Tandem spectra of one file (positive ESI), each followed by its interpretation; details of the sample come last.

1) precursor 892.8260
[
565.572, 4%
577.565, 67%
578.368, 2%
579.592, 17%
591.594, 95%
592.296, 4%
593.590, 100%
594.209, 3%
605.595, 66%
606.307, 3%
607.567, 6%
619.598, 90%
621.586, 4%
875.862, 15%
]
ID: Ion formula probably C56H110NO6+. Retention time: 4315 s.

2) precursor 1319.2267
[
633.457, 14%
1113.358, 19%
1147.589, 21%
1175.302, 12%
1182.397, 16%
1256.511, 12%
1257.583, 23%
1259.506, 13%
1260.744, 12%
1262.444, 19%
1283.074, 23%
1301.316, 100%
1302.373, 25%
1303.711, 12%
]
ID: Ion formula probably C90H160NO4+. This ion alone may not settle the call. Retention time: 4364 s.

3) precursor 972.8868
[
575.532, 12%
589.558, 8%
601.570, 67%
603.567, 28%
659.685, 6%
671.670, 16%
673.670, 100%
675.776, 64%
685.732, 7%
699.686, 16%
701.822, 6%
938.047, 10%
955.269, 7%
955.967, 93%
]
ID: Ion formula probably C62H118NO6+. Retention time: 4355 s.

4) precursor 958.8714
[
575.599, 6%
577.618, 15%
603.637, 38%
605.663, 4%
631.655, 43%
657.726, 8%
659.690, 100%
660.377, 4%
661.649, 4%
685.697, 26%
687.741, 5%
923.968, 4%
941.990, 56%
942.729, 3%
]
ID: Composition C61H116NO6+; not identified further. This scan alone may not settle the call. Retention time: 4323 s.

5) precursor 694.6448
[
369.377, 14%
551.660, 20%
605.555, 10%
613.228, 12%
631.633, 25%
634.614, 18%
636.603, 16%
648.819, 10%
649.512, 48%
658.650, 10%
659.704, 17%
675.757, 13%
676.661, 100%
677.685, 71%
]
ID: Ion formula probably C47H84NO2+. This scan alone may not settle the call. Much of the strong signal is not assigned to this ion. Retention time: 4314 s.

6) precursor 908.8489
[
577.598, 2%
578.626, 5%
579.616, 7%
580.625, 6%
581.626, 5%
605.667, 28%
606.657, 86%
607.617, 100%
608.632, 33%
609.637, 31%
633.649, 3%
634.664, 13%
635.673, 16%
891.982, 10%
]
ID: Ion formula probably C57H112NO6+. What was isolated is the M+2 isotope of that ion. Retention time: 4323 s.

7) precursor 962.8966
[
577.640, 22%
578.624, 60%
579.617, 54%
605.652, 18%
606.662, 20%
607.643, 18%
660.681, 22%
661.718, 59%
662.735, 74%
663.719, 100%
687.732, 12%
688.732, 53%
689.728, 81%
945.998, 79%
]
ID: Ion formula probably C61H118NO6+. What was isolated is the M+2 isotope of that ion. Retention time: 4365 s.

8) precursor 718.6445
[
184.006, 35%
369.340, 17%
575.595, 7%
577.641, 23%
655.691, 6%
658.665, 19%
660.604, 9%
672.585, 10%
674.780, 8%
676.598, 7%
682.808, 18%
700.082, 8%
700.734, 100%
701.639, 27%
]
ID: Ion formula probably C49H84NO2+. This scan alone may not settle the call. Retention time: 4342 s.

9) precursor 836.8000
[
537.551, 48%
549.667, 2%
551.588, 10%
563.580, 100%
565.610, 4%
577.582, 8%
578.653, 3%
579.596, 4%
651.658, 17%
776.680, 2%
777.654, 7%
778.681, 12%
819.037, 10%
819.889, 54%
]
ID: Ion formula probably C53H106NO5+. This scan alone may not settle the call. Retention time: 4312 s.

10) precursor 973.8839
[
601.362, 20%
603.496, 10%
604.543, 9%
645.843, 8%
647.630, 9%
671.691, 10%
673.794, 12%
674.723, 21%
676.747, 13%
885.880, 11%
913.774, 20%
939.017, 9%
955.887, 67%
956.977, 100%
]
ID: Ion formula probably C61H117N2O6+. This ion alone may not settle the call. Retention time: 4329 s.

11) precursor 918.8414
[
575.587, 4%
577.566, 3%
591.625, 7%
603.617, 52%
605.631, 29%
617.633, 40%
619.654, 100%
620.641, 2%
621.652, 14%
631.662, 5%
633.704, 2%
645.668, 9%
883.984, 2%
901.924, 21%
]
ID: Composition C58H112NO6+; not identified further. This scan alone may not settle the call. Retention time: 4315 s.

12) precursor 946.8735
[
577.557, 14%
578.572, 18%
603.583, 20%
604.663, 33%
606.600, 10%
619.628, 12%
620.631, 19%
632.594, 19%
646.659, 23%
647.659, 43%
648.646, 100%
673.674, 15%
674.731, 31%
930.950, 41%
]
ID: Ion formula probably C60H116NO6+. Retention time: 4349 s.

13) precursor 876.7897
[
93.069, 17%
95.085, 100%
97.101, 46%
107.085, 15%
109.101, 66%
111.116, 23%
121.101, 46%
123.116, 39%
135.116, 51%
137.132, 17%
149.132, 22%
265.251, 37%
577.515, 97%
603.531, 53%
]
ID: Fragments with one fitting formula: 149.132 C11H17+, 137.132 C10H17+, 135.116 C10H15+, 123.116 C9H15+, 121.101 C9H13+, 111.116 C8H15+, 109.101 C8H13+, 107.085 C8H11+, 97.101 C7H13+, 95.085 C7H11+, 93.069 C7H9+. Retention time: 4356 s.

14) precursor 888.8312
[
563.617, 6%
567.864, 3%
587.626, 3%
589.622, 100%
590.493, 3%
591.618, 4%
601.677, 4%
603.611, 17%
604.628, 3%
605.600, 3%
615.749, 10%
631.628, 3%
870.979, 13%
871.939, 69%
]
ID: Ion formula probably C57H110NO5+. This scan alone may not settle the call. Much of the strong signal is not assigned to this ion. Retention time: 4317 s.

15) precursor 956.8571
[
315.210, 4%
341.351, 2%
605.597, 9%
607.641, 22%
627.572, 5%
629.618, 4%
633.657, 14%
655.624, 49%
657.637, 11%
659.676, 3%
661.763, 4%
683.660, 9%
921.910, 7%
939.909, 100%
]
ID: Ion formula probably C61H114NO6+. Much of the strong signal is not assigned to this ion. Retention time: 4316 s.

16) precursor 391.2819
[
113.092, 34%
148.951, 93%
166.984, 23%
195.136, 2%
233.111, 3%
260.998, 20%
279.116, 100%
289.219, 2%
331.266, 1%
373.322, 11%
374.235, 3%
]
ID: Ion formula probably C24H39O4+. Much of the strong signal is not assigned to this ion. Retention time: 4360 s.

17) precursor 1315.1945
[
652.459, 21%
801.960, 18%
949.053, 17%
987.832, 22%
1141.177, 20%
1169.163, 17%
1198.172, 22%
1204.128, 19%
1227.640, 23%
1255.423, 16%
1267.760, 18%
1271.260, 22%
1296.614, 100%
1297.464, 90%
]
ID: Ion formula probably C90H156NO4+. This ion alone may not settle the call. Retention time: 4312 s.

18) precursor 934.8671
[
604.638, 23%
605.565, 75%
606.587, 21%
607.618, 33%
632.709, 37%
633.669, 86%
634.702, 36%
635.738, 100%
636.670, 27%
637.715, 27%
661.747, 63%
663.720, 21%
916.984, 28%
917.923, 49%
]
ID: Ion formula probably C59H114NO6+. What was isolated is the M+2 isotope of that ion. Retention time: 4351 s.

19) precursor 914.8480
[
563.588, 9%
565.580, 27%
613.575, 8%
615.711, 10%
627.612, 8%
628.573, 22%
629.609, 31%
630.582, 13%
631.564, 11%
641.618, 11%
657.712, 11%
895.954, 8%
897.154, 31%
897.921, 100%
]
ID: Ion formula probably C59H112NO5+. This scan alone may not settle the call. Retention time: 4341 s.

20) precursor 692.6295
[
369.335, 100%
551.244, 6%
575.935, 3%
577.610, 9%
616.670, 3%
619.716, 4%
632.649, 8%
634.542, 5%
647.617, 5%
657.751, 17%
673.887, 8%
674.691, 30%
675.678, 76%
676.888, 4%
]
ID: Likely inorganic or metal-containing ion. Estimated probability 0.65. Retention time: 4338 s.

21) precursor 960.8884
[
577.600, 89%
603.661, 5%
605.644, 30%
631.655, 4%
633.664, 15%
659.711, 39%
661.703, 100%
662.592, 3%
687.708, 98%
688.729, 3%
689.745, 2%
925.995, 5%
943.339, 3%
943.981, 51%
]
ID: Ion formula probably C61H118NO6+. Retention time: 4359 s.

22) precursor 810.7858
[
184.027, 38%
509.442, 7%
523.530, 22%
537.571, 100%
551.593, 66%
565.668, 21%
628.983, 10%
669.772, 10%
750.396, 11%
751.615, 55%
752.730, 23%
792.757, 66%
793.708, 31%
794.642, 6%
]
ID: Ion formula probably C51H104NO5+. Retention time: 4330 s.

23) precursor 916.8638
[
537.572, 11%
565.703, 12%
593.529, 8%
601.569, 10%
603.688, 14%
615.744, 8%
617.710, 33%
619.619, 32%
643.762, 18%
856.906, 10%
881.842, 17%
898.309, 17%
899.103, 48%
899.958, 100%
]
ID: Ion formula probably C59H114NO5+. This scan alone may not settle the call. Retention time: 4369 s.

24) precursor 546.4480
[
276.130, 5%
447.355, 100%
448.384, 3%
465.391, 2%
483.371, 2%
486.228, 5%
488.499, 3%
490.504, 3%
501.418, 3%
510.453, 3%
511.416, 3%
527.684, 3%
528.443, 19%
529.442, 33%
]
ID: Ion formula probably C34H60NO4+. Much of the strong signal is not assigned to this ion. Retention time: 4325 s.

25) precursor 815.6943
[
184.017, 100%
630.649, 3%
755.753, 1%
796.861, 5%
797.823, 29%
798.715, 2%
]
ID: Ion formula probably C47H96N2O6P+. Retention time: 4327 s.

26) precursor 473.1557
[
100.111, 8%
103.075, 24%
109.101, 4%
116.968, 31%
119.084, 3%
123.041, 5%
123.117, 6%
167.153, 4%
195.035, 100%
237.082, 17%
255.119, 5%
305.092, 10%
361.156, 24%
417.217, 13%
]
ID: Fragments with one fitting formula: 103.075 C5H11O2+, 100.111 C6H14N+. Retention time: 4353 s.

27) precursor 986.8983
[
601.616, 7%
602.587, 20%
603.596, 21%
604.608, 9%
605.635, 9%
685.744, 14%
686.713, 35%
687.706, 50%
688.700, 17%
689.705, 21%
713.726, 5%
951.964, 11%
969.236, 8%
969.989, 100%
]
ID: Composition C63H118NO6+; not identified further. What was isolated is the M+2 isotope of that ion. Retention time: 4333 s.

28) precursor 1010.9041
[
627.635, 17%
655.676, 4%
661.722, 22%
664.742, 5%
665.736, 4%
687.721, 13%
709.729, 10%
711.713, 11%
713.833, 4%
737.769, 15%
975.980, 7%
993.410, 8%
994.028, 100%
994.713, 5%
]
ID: Ion formula probably C65H120NO6+. Much of the strong signal is not assigned to this ion. Retention time: 4350 s.

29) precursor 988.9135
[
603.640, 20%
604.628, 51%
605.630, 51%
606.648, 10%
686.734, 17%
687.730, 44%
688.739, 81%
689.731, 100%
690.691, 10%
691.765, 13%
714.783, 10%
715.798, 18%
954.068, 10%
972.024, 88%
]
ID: Composition C63H120NO6+; not identified further. What was isolated is the M+2 isotope of that ion. Retention time: 4367 s.

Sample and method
Species: Mus musculus
Mass spectrometer: LTQ Orbitrap Velos Pro
Study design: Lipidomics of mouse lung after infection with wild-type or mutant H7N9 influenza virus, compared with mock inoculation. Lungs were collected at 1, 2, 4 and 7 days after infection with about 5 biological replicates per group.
Material: lung
Method: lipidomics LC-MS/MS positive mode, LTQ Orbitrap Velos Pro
Time: 1 days
Data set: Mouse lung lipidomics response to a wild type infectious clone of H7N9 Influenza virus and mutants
